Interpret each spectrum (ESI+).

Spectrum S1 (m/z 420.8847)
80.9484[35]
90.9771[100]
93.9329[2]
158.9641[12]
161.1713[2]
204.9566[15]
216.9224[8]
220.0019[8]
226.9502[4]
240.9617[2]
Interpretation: Reads as inorganic or metal-containing ion. Retention time: 14.0 min.

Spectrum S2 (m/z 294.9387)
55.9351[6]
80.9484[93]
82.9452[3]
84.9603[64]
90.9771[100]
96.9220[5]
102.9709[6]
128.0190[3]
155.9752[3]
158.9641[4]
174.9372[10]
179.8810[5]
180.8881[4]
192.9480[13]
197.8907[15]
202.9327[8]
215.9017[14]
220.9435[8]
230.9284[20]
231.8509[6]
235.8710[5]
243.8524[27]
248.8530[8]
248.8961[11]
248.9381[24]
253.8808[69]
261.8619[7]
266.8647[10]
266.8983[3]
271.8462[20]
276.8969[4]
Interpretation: Reads as inorganic or metal-containing ion. Retention time: 14.0 min.

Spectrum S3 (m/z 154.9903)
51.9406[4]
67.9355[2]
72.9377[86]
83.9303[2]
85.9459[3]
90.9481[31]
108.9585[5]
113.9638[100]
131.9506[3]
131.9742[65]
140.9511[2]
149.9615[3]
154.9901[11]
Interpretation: Reads as inorganic or metal-containing ion. Retention time: 14.0 min.

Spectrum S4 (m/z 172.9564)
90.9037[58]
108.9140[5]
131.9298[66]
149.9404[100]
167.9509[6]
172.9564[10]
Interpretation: Reads as inorganic or metal-containing ion. Retention time: 14.0 min.

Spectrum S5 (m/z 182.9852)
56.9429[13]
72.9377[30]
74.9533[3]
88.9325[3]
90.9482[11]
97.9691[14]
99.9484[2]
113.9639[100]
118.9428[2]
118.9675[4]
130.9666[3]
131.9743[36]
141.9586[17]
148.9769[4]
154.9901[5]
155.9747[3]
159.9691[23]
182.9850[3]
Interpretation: Reads as inorganic or metal-containing ion. Retention time: 14.0 min.

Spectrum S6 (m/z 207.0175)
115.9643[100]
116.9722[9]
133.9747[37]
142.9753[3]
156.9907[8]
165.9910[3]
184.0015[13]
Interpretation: Reads as inorganic or metal-containing ion. A better scan would help confirm this. Retention time: 14.0 min.

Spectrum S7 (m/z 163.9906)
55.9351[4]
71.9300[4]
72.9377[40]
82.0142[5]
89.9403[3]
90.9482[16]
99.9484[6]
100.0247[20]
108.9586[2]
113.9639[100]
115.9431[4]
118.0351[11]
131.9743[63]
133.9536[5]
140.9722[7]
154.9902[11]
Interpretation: Reads as inorganic or metal-containing ion. Retention time: 14.0 min.

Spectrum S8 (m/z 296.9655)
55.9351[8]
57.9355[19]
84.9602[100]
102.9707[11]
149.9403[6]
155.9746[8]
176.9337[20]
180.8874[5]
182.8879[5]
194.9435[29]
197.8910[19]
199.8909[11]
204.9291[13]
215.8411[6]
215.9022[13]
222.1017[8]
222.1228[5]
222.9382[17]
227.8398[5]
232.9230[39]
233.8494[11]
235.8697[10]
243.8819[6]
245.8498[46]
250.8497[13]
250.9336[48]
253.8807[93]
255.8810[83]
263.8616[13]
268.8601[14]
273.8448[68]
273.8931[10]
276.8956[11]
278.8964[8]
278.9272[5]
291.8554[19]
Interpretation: Reads as inorganic or metal-containing ion. Retention time: 14.0 min.

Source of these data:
Source given for the study: environmental samples
Acquired on: Q Exactive
Setting: shipboard incubation experiment
Material: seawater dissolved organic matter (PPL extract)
Method: LC-MS/MS positive mode, Q Exactive
Project: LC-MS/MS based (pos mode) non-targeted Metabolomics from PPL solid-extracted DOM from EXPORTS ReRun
